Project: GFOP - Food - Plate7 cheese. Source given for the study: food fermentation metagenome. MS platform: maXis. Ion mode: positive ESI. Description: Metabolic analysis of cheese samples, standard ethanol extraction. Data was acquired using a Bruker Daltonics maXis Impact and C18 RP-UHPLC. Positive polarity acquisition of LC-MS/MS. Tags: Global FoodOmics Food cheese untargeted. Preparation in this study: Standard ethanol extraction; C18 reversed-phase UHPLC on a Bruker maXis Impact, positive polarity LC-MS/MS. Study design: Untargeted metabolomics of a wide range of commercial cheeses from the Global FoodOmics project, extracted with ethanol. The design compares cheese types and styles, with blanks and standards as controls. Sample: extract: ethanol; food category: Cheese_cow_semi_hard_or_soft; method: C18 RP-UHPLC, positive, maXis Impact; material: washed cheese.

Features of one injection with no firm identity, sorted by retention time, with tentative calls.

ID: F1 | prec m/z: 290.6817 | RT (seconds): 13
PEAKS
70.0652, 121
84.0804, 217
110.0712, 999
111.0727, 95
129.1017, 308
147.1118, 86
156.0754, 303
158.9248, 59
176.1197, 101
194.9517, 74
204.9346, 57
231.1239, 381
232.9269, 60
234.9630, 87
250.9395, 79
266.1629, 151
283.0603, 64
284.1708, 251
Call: By mass alone: 84.0804 C5H10N+, 70.0652 C4H8N+. Commonly read as 84.0804 (lysine or pipecolate immonium), though other structures fit.

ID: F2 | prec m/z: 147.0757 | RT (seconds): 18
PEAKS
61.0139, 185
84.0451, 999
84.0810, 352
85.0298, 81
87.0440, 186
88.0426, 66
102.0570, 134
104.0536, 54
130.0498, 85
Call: [M+H]+ of C5H10N2O3, probably Glutamine, NC(=O)CCC(N)C(=O)O. Class: Carboxylic acids and derivatives. (p = 0.82).
Possible structures for C5H10N2O3 [M+H]+ (probability): Glutamine, NC(=O)CCC(N)C(=O)O 82% | other 18%
Annotated peaks: 84.0451: C4H6NO+ loss of CH5NO2 | 87.0440: C4H7O2+ loss of CH4N2O | 130.0498: C5H8NO3+ loss of NH3

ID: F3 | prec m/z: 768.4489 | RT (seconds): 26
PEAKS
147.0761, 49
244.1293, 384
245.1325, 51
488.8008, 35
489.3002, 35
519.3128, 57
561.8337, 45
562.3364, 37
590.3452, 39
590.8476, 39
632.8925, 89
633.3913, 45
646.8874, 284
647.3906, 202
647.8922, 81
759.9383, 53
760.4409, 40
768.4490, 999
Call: By mass alone: 147.0761 C5H11N2O3+.

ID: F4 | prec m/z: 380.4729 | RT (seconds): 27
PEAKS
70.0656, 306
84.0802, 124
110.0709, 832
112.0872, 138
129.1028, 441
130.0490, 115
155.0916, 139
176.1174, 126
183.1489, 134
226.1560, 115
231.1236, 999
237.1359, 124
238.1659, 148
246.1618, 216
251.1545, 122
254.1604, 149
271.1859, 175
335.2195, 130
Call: By mass alone: 155.0916 C6H11N4O+, 130.0490 C5H8NO3+, 129.1028 C6H13N2O+, 110.0709 C5H8N3+, 84.0802 C5H10N+, 70.0656 C4H8N+. Commonly read as 110.0709 (histidine immonium), 70.0656 (proline immonium), though other structures fit.

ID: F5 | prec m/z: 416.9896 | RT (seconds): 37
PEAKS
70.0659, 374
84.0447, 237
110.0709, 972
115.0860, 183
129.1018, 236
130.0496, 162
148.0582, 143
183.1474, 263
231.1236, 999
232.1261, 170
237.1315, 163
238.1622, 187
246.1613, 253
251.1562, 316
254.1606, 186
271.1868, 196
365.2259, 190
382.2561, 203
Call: By mass alone: 130.0496 C5H8NO3+, 115.0860 C5H11N2O+, 110.0709 C5H8N3+, 84.0447 C4H6NO+, 70.0659 C4H8N+. Commonly read as 110.0709 (histidine immonium), 84.0447 (glutamate or glutamine fragment), 70.0659 (proline immonium), though other structures fit.

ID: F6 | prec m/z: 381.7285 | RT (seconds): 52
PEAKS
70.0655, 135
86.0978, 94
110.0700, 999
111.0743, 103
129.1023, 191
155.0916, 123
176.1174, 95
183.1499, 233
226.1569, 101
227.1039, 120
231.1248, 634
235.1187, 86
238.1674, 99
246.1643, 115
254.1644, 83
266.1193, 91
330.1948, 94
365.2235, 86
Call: By mass alone: 155.0916 C6H11N4O+, 129.1023 C6H13N2O+, 70.0655 C4H8N+.

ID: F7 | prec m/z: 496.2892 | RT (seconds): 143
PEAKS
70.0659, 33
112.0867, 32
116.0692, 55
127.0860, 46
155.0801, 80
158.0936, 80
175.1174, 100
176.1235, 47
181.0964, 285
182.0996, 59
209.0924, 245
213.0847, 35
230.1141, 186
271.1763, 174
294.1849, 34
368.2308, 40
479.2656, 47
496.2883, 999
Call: Ion C22H38N7O6+, likely [M+H]+ of C22H37N7O6; structure open. Class: Polypeptides. (p = 0.86).
Annotated peaks: 70.0659: C4H8N+ | 112.0867: C5H10N3+ | 127.0860: C6H11N2O+ | 155.0801: C5H9N5O+• | 181.0964: C9H13N2O2+ | 209.0924: C10H13N2O3+ | 213.0847: C7H11N5O3+• | 271.1763: C12H23N4O3+ | 496.2883: C22H38N7O6+ precursor

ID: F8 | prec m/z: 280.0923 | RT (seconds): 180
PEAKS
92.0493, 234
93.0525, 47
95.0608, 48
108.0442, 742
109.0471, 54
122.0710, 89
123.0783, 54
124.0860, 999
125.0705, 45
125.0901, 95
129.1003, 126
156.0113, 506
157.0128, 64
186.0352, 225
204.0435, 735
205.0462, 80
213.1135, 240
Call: By mass alone: 124.0860 C6H10N3+, 92.0493 C6H6N+.

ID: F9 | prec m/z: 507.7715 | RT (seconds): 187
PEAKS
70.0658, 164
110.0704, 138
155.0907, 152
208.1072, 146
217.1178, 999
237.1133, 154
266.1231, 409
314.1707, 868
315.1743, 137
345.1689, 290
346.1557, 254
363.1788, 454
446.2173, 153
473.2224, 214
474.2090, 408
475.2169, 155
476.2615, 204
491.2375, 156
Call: By mass alone: 110.0704 C5H8N3+, 70.0658 C4H8N+. Commonly read as 70.0658 (proline immonium), though other structures fit.

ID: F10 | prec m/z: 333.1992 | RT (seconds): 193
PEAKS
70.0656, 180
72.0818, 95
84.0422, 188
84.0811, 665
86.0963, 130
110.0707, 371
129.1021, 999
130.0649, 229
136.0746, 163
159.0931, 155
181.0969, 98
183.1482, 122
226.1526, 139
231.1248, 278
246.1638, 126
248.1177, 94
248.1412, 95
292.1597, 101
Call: By mass alone: 130.0649 C9H8N+, 110.0707 C5H8N3+, 86.0963 C5H12N+, 84.0811 C5H10N+, 70.0656 C4H8N+. Commonly read as 130.0649 (indole methylene), 110.0707 (histidine immonium), 84.0811 (lysine or pipecolate immonium), though other structures fit.

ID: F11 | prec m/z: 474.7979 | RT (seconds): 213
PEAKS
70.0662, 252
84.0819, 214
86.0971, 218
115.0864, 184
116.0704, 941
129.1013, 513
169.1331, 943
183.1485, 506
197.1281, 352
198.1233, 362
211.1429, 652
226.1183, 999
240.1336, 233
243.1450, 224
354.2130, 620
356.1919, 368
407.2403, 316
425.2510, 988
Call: By mass alone: 116.0704 C5H10NO2+, 115.0864 C5H11N2O+, 86.0971 C5H12N+. Commonly read as 86.0971 (leucine or isoleucine immonium), though other structures fit.

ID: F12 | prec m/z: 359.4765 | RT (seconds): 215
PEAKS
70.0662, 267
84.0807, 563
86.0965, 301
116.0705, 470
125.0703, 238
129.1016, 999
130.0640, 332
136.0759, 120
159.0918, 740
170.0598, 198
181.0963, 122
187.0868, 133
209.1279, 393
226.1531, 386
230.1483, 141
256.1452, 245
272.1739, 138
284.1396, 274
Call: By mass alone: 136.0759 C8H10NO+, 130.0640 C9H8N+, 116.0705 C5H10NO2+, 86.0965 C5H12N+, 84.0807 C5H10N+. Commonly read as 130.0640 (indole methylene), 86.0965 (leucine or isoleucine immonium), 84.0807 (lysine or pipecolate immonium), though other structures fit.

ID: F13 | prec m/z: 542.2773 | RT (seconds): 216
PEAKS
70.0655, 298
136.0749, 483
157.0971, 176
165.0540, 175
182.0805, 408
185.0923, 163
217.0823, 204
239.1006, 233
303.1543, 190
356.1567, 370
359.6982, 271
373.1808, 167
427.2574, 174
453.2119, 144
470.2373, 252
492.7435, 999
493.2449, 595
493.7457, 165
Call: By mass alone: 70.0655 C4H8N+. Commonly read as 70.0655 (proline immonium), though other structures fit.

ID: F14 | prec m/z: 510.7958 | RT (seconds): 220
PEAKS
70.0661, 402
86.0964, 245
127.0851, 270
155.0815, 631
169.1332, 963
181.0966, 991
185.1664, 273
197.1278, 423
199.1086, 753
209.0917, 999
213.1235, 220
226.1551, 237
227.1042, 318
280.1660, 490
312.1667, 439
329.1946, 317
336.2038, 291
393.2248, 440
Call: By mass alone: 86.0964 C5H12N+. Commonly read as 86.0964 (leucine or isoleucine immonium), though other structures fit.

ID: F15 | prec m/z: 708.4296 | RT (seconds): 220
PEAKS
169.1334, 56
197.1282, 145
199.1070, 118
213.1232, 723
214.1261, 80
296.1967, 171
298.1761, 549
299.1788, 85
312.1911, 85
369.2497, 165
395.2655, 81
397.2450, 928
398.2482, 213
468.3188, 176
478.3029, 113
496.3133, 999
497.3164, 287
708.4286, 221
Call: Likely CC(C)C(NC(=O)C(NC(=O)C1CCCN1C(=O)C(N)C(C)O)C(C)C)C(=O)NC(C(=O)N1CCCC1C(=O)N1CCCC1C(=O)O)C(C)C or a close isomer (C34H57N7O9, [M+H]+). (p = 0.79).
Possible structures for C34H57N7O9 [M+H]+ (probability): CC(C)C(NC(=O)C(NC(=O)C1CCCN1C(=O)C(N)C(C)O)C(C)C)C(=O)NC(C(=O)N1CCCC1C(=O)N1CCCC1C(=O)O)C(C)C 79% | other 21%
Annotated peaks: 169.1334: C9H17N2O+ | 197.1282: C10H17N2O2+ | 199.1070: C9H15N2O3+ | 213.1232: C10H17N2O3+ | 296.1967: C15H26N3O3+ | 708.4286: C34H58N7O9+ precursor

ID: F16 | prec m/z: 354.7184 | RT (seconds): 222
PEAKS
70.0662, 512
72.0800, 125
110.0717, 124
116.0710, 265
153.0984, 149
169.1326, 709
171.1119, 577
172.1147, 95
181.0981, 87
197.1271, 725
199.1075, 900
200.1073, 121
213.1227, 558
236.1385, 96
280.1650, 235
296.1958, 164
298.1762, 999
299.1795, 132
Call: By mass alone: 116.0710 C5H10NO2+, 72.0800 C4H10N+.

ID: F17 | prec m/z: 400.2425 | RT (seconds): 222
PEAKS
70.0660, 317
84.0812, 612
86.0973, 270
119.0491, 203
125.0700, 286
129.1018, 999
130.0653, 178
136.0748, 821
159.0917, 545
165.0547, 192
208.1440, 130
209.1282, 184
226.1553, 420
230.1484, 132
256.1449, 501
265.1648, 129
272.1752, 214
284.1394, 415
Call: By mass alone: 159.0917 C10H11N2+, 130.0653 C9H8N+, 84.0812 C5H10N+. Commonly read as 159.0917 (tryptophan immonium), 130.0653 (indole methylene), 84.0812 (lysine or pipecolate immonium), though other structures fit.

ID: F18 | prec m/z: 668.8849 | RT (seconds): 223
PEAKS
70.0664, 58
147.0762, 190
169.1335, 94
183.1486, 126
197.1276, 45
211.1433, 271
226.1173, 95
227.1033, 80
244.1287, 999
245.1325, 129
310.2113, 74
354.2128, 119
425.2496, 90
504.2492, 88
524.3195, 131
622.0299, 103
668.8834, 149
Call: By mass alone: 169.1335 C9H17N2O+, 147.0762 C5H11N2O3+.

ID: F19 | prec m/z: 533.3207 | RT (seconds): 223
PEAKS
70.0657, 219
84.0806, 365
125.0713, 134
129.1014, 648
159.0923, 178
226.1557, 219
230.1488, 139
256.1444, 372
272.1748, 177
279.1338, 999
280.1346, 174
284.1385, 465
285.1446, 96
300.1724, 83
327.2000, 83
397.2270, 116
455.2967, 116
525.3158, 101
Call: By mass alone: 125.0713 C6H9N2O+, 84.0806 C5H10N+, 70.0657 C4H8N+. Commonly read as 84.0806 (lysine or pipecolate immonium), 70.0657 (proline immonium), though other structures fit.

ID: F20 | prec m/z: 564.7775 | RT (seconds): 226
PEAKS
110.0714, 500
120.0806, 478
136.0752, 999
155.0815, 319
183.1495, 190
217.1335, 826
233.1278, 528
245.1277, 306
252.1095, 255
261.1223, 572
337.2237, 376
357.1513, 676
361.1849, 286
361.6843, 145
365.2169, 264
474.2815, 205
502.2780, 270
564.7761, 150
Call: By mass alone: 120.0806 C8H10N+. Commonly read as 120.0806 (phenylalanine immonium), though other structures fit.

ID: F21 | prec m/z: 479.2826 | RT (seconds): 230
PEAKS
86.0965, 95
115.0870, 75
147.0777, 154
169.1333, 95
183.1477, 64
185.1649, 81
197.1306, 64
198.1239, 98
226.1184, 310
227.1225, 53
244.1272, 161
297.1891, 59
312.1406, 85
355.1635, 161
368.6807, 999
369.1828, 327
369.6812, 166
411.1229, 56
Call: By mass alone: 115.0870 C5H11N2O+, 86.0965 C5H12N+.

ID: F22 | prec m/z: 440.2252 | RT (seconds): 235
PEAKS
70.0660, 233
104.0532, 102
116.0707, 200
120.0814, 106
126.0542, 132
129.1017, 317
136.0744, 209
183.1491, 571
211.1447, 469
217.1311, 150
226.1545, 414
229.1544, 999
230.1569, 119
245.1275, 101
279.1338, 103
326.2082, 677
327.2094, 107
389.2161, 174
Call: By mass alone: 120.0814 C8H10N+, 116.0707 C5H10NO2+, 70.0660 C4H8N+. Commonly read as 70.0660 (proline immonium), though other structures fit.

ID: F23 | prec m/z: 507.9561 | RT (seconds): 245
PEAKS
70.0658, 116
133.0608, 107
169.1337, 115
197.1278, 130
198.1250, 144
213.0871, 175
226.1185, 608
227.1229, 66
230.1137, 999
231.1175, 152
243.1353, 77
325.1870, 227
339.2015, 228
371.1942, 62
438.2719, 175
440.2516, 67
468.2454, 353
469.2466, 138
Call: By mass alone: 169.1337 C9H17N2O+, 70.0658 C4H8N+.

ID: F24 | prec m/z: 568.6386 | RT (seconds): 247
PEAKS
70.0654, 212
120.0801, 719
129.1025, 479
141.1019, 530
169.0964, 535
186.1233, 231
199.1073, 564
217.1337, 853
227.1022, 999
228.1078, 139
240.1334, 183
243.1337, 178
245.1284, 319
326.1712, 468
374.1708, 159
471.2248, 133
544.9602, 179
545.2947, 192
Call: By mass alone: 129.1025 C6H13N2O+, 120.0801 C8H10N+, 70.0654 C4H8N+. Commonly read as 120.0801 (phenylalanine immonium), 70.0654 (proline immonium), though other structures fit.

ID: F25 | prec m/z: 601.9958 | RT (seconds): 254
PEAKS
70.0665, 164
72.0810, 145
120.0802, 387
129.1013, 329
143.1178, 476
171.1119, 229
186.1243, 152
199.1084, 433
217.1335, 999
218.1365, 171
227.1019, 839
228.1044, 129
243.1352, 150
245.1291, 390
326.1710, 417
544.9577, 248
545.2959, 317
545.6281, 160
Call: By mass alone: 143.1178 C7H15N2O+, 120.0802 C8H10N+, 72.0810 C4H10N+. Commonly read as 120.0802 (phenylalanine immonium), though other structures fit.
